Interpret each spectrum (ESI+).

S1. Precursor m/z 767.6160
57.071 / 7 = C4H9+; 59.061 / 10; 64.953 / 2; 67.055 / 4 = C5H7+; 69.071 / 3 = C5H9+; 74.097 / 3; 79.055 / 2 = C6H7+; 81.071 / 7 = C6H9+; 85.102 / 2 = C6H13+; 88.113 / 4; 90.977 / 2; 93.071 / 3 = C7H9+; 95.086 / 8 = C7H11+; 97.855 / 1; 102.128 / 9; 127.112 / 3 = C8H15O+; 128.954 / 2; 135.118 / 2 = C10H15+; 137.133 / 2 = C10H17+; 465.396 / 3; 767.616 / 100 = precursor
Result: The ion is C47H84NaO6+. Class: Glycerolipids. This scan alone may not settle the call. Confidence 0.92. Elutes at 11.9 min.

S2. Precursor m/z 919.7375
67.055 / 6 = C5H7+; 69.071 / 2 = C5H9+; 71.086 / 2 = C5H11+; 79.055 / 2 = C6H7+; 81.071 / 6 = C6H9+; 93.071 / 2 = C7H9+; 95.086 / 8 = C7H11+; 107.086 / 1 = C8H11+; 109.102 / 3 = C8H13+; 121.101 / 1 = C9H13+; 133.102 / 1 = C10H13+; 239.096 / 1; 319.224 / 15 = C18H32NaO3+; 321.240 / 7 = C18H34NaO3+; 388.131 / 1; 463.867 / 1; 601.512 / 1; 637.481 / 9 = C39H66NaO5+; 638.494 / 1; 639.495 / 14 = C39H68NaO5+; 640.501 / 4; 919.736 / 100 = precursor
Result: Tentative composition C57H100NaO7+. Elutes at 11.9 min.

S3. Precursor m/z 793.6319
59.061 / 13; 67.055 / 8 = C5H7+; 71.086 / 3 = C5H11+; 79.055 / 2 = C6H7+; 81.071 / 14 = C6H9+; 88.113 / 3; 90.977 / 2; 93.071 / 2 = C7H9+; 95.086 / 12 = C7H11+; 109.102 / 2 = C8H13+; 121.101 / 3 = C9H13+; 180.036 / 1; 184.074 / 2 = C9H12O4+•; 330.039 / 2; 401.410 / 2; 491.411 / 7; 513.391 / 7 = C31H54NaO4+; 515.407 / 2 = C31H56NaO4+; 621.480 / 2; 705.605 / 2; 793.632 / 100 = precursor
Result: Ion C49H86NaO6+, likely [M+Na]+ of C49H86O6; structure open. Confidence 0.83. Elutes at 11.9 min.

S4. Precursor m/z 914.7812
67.055 / 71 = C5H7+; 69.071 / 41 = C5H9+; 79.055 / 44 = C6H7+; 81.071 / 100 = C6H9+; 83.086 / 35 = C6H11+; 91.055 / 10 = C7H7+; 93.071 / 37 = C7H9+; 95.086 / 79 = C7H11+; 97.102 / 24 = C7H13+; 107.086 / 34 = C8H11+; 109.102 / 58 = C8H13+; 121.101 / 34 = C9H13+; 123.117 / 22 = C9H15+; 135.117 / 35 = C10H15+; 153.127 / 9 = C10H17O+; 601.520 / 51 = C39H69O4+; 602.521 / 20; 603.530 / 26; 615.498 / 94 = C39H67O5+; 616.503 / 27; 617.514 / 92 = C39H69O5+; 618.518 / 28
Result: Tentative composition C57H104NO7+. Elutes at 11.9 min.

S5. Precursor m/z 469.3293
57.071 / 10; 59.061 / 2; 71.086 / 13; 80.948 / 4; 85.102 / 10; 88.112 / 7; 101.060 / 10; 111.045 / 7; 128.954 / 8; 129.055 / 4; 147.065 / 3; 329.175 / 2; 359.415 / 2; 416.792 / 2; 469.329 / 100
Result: Small ions: 88.112 C5H14N+, 85.102 C6H13+, 71.086 C5H11+, 59.061 C2H7N2+, 57.071 C4H9+. Candidate ion formulas, none certain: C22H49N2O6S+ (score 0.11, explains 77%). Elutes at 12.0 min.

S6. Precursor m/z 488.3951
57.071 / 54 = C4H9+; 59.061 / 2; 62.982 / 2; 67.055 / 7 = C5H7+; 73.029 / 5 = C3H5O2+; 74.097 / 7; 80.948 / 7; 90.977 / 13; 109.101 / 12 = C8H13+; 127.112 / 44 = C8H15O+; 128.116 / 2; 135.003 / 4; 158.964 / 5; 216.923 / 7; 226.952 / 6; 327.253 / 100 = C19H35O4+; 328.257 / 13
Result: Tentative composition C27H54NO6+. Elutes at 12.0 min.

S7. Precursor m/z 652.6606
59.061 / 15; 60.045 / 9 = C2H6NO+; 69.071 / 5 = C5H9+; 71.086 / 2; 80.949 / 3; 83.086 / 3; 88.113 / 100 = C5H14N+; 89.116 / 8; 95.086 / 3; 128.954 / 3; 225.096 / 2; 254.286 / 4; 264.113 / 2; 264.266 / 2; 266.285 / 10 = C18H36N+; 284.295 / 22 = C18H38NO+; 302.305 / 4; 368.388 / 3; 456.392 / 2; 623.317 / 2; 634.647 / 10; 652.661 / 23 = precursor
Result: Likely the lipid Cer 42:0;O2 (C42H85NO3, [M+H]+). Confidence 0.85. Elutes at 12.0 min.

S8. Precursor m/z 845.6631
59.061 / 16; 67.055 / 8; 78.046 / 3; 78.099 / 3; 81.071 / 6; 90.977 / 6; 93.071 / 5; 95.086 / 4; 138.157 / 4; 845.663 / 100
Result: The ion is C53H90NaO6+. Another ion of the same compound would help confirm this. Elutes at 12.0 min.

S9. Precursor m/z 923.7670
67.055 / 3 = C5H7+; 69.071 / 3 = C5H9+; 74.097 / 19; 79.055 / 2 = C6H7+; 80.949 / 2; 81.071 / 9 = C6H9+; 83.086 / 3 = C6H11+; 90.977 / 2; 91.937 / 4; 93.071 / 2 = C7H9+; 95.086 / 9 = C7H11+; 97.102 / 2 = C7H13+; 102.129 / 4; 109.102 / 2 = C8H13+; 121.102 / 2 = C9H13+; 321.242 / 8; 333.822 / 2; 339.292 / 2 = C21H39O3+; 399.746 / 2; 641.514 / 15; 642.524 / 2; 923.768 / 100 = precursor
Result: Tentative composition C57H104NaO7+. Confidence 0.54. Elutes at 12.1 min.

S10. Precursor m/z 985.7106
88.113 / 38; 109.066 / 4 = C7H9O+; 165.128 / 11 = C11H17O+; 171.813 / 2; 235.171 / 2 = C15H23O2+; 271.134 / 2 = C17H19O3+; 284.786 / 2; 291.232 / 22; 291.255 / 1; 331.225 / 3 = C19H32NaO3+; 336.202 / 3; 347.260 / 8 = C22H35O3+; 419.361 / 2; 431.753 / 2; 677.476 / 19; 985.709 / 100 = precursor
Result: Ion C60H98NaO9+, likely [M+Na]+ of C60H98O9; structure open. Another ion of the same compound would help confirm this. Confidence 0.78. Elutes at 12.1 min.

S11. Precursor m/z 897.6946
67.055 / 9 = C5H7+; 69.071 / 3 = C5H9+; 79.055 / 7 = C6H7+; 81.071 / 10 = C6H9+; 83.086 / 1 = C6H11+; 91.055 / 3 = C7H7+; 93.070 / 9 = C7H9+; 95.086 / 8 = C7H11+; 105.071 / 3 = C8H9+; 107.086 / 5 = C8H11+; 109.102 / 3 = C8H13+; 119.086 / 2 = C9H11+; 121.102 / 5 = C9H13+; 123.117 / 2 = C9H15+; 135.117 / 3 = C10H15+; 595.475 / 2; 597.488 / 5; 598.494 / 2; 617.451 / 3; 619.471 / 6; 620.475 / 2; 897.693 / 100 = precursor
Result: Ion C57H94NaO6+, likely [M+Na]+ of C57H94O6; structure open. Class: Glycerolipids. Confidence 0.93. Elutes at 12.1 min.

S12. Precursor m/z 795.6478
57.071 / 2 = C4H9+; 59.061 / 7; 67.055 / 7 = C5H7+; 69.071 / 4 = C5H9+; 71.086 / 4 = C5H11+; 81.070 / 12 = C6H9+; 83.086 / 4 = C6H11+; 85.102 / 2 = C6H13+; 88.113 / 3; 91.928 / 2; 93.071 / 2 = C7H9+; 95.086 / 11 = C7H11+; 109.102 / 5 = C8H13+; 135.117 / 2 = C10H15+; 155.143 / 3 = C10H19O+; 184.073 / 1 = C9H12O4+•; 491.411 / 2; 493.426 / 5; 513.392 / 2 = C31H54NaO4+; 515.408 / 4 = C31H56NaO4+; 601.519 / 3; 795.647 / 100 = precursor
Result: Tentative composition C49H88NaO6+. Elutes at 12.2 min.

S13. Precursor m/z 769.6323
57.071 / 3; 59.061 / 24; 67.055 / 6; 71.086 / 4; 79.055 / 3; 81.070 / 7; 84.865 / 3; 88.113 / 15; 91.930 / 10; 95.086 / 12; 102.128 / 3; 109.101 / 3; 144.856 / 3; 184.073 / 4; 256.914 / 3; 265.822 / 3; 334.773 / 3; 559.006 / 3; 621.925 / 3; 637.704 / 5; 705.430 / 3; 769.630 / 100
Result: Tentative composition C47H86NaO6+. This scan alone may not settle the call. Elutes at 12.2 min.

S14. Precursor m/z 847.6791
59.061 / 4; 67.055 / 11 = C5H7+; 69.070 / 5 = C5H9+; 71.086 / 1 = C5H11+; 74.097 / 3; 79.055 / 4 = C6H7+; 81.070 / 13 = C6H9+; 83.087 / 3 = C6H11+; 88.113 / 3; 93.070 / 6 = C7H9+; 95.086 / 10 = C7H11+; 97.102 / 2 = C7H13+; 107.086 / 1 = C8H11+; 109.102 / 6 = C8H13+; 121.102 / 6 = C9H13+; 123.118 / 3 = C9H15+; 135.117 / 2 = C10H15+; 545.458 / 3; 547.471 / 2; 567.442 / 3; 619.465 / 2; 847.678 / 100 = precursor
Result: Tentative composition C53H92NaO6+. Elutes at 12.2 min.

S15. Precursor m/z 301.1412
59.061 / 1 = C2H7N2+; 80.948 / 1; 82.945 / 1; 89.060 / 1 = C4H9O2+; 90.977 / 1; 93.058 / 1 = C6H7N+•; 102.091 / 1 = C5H12NO+; 106.066 / 6 = C7H8N+; 108.149 / 1; 164.919 / 1; 230.269 / 1; 232.979 / 1; 245.077 / 1 = C9H13N2O6+; 291.298 / 1; 301.141 / 100 = precursor
Result: Tentative composition C13H21N2O6+. The call may need more than this one scan. Confidence 0.71. Elutes at 12.3 min.

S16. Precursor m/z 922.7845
67.055 / 62 = C5H7+; 69.070 / 13 = C5H9+; 71.061 / 100; 79.055 / 60 = C6H7+; 81.071 / 79 = C6H9+; 83.086 / 14 = C6H11+; 88.113 / 17; 91.055 / 44 = C7H7+; 93.070 / 40 = C7H9+; 95.086 / 59 = C7H11+; 97.101 / 15 = C7H13+; 105.071 / 16 = C8H9+; 107.087 / 23 = C8H11+; 109.102 / 13 = C8H13+; 121.102 / 23 = C9H13+; 135.117 / 16 = C10H15+; 195.856 / 11; 245.292 / 10; 424.012 / 13; 592.577 / 12; 604.545 / 17; 922.785 / 87 = precursor
Result: Tentative composition C59H104NO6+. Confidence 0.75. Elutes at 12.3 min.

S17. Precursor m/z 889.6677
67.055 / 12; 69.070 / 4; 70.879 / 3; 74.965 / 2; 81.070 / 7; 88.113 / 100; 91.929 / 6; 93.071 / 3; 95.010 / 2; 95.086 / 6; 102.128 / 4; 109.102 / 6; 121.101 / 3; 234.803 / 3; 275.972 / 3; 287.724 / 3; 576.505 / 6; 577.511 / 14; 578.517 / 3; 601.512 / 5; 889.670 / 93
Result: The ion is C55H94KO6+. Another ion of the same compound would help confirm this. Elutes at 12.3 min.

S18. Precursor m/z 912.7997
67.055 / 13 = C5H7+; 69.071 / 6 = C5H9+; 79.055 / 4 = C6H7+; 81.071 / 15 = C6H9+; 83.086 / 6 = C6H11+; 88.113 / 100; 89.116 / 2; 91.055 / 2; 93.070 / 6 = C7H9+; 95.086 / 14 = C7H11+; 97.102 / 4; 107.086 / 3; 109.102 / 8 = C8H13+; 121.102 / 7 = C9H13+; 123.117 / 4; 133.102 / 2; 135.117 / 4 = C10H15+; 601.519 / 47 = C39H69O4+; 602.524 / 11
Result: Tentative composition C58H106NO6+. This scan alone may not settle the call. Confidence 0.83. Elutes at 12.3 min.

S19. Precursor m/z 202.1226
102.092 / 2 = C5H12NO+; 145.088 / 1; 159.011 / 1; 173.083 / 1; 174.091 / 40 = C11H12NO+; 175.095 / 3; 202.123 / 100 = precursor
Result: [M+H]+ of C13H15NO; best candidate, uncertain: 6-ethoxy-2,4-dimethylquinoline, CCOc1ccc2nc(C)cc(C)c2c1. Confidence 0.66. Elutes at 12.3 min.
Possible structures for C13H15NO [M+H]+ (probability): 0.66 6-ethoxy-2,4-dimethylquinoline, CCOc1ccc2nc(C)cc(C)c2c1 | 0.34 something else

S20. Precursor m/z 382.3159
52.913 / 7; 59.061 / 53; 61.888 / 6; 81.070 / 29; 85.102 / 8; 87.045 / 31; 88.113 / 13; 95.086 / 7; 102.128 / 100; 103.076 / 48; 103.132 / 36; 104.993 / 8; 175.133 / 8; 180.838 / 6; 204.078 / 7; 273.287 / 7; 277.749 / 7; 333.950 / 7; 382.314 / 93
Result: Small ions: 102.128 C6H16N+, 95.086 C7H11+, 88.113 C5H14N+, 87.045 C4H7O2+, 85.102 C6H13+, 81.070 C6H9+, 59.061 C2H7N2+. Elutes at 12.3 min.

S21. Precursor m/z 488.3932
57.071 / 44 = C4H9+; 59.061 / 5; 67.055 / 5 = C5H7+; 73.029 / 5 = C3H5O2+; 74.097 / 6; 80.949 / 5; 90.977 / 5; 109.102 / 8 = C8H13+; 127.112 / 38 = C8H15O+; 135.003 / 2; 327.253 / 100 = C19H35O4+; 328.256 / 15
Result: Tentative composition C27H54NO6+. Elutes at 12.4 min.

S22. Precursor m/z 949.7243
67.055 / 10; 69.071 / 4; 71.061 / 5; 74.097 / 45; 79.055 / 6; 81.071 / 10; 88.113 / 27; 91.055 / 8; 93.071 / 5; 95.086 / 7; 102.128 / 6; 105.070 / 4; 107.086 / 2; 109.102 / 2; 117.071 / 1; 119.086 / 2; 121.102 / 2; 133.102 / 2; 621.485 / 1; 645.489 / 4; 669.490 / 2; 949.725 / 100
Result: Tentative composition C61H98NaO6+. Elutes at 12.4 min.

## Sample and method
Organism: Homo sapiens
Extract: chloroform/methanol (2:1)
Material: plasma
Data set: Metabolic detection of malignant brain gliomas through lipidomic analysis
